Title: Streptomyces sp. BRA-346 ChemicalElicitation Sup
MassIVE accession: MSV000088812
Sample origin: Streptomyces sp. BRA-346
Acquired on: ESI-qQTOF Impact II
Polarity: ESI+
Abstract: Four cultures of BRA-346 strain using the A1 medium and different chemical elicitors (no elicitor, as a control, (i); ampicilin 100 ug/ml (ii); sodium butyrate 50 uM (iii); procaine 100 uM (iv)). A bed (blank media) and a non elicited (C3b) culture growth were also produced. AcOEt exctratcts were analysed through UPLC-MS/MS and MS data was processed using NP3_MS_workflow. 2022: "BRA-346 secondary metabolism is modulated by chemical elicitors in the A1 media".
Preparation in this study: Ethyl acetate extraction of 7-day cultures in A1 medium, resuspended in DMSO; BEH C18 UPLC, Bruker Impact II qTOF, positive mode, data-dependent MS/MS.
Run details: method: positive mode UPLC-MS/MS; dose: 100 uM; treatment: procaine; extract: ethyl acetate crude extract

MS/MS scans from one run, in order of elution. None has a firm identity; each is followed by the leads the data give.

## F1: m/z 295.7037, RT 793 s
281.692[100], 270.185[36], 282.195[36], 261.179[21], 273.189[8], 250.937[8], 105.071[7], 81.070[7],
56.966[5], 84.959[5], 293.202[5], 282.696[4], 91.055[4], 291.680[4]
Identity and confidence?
Fragments with one fitting formula: 81.070 C6H9+.

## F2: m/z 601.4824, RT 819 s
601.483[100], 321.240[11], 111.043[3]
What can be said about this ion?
Best ion formula, uncertain: C36H66NaO5+. This scan alone may not settle the call.

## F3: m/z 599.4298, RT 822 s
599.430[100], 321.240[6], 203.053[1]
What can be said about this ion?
The ion is C35H60NaO6+.

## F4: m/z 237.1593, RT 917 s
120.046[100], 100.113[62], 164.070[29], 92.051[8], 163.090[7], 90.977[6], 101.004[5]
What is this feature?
Likely Procaine, CCN(CC)CCOC(=O)c1ccc(N)cc1 or a close isomer (C13H20N2O2, [M+H]+). Likely class: Benzene and substituted derivatives.
Fragment ions: m/z 100.113 C6H14N+ | m/z 120.046 C7H6NO+
Structure candidates for C13H20N2O2 [M+H]+, most likely first: 0.44 Procaine, CCN(CC)CCOC(=O)c1ccc(N)cc1 | 0.04 Metabutethamine, CC(C)CNCCOC(=O)c1cccc(N)c1 | 0.52 other

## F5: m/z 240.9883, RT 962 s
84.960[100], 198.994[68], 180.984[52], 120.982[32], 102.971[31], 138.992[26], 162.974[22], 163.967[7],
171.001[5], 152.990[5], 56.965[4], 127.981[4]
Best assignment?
Likely inorganic or metal-containing ion.

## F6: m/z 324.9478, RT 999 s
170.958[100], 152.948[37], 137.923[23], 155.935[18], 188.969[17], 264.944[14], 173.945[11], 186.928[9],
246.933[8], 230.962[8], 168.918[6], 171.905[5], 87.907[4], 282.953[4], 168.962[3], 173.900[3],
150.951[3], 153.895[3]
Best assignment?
Likely inorganic or metal-containing ion.

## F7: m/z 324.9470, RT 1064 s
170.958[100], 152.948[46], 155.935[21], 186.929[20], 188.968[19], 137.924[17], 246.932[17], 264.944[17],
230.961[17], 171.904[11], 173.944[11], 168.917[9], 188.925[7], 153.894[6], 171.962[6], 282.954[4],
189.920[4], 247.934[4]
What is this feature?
Likely inorganic or metal-containing ion.

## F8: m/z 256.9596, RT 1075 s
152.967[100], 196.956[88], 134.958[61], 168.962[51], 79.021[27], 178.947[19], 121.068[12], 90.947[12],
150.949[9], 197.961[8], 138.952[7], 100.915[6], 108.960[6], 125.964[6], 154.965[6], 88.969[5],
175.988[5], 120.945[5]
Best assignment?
Likely inorganic or metal-containing ion.
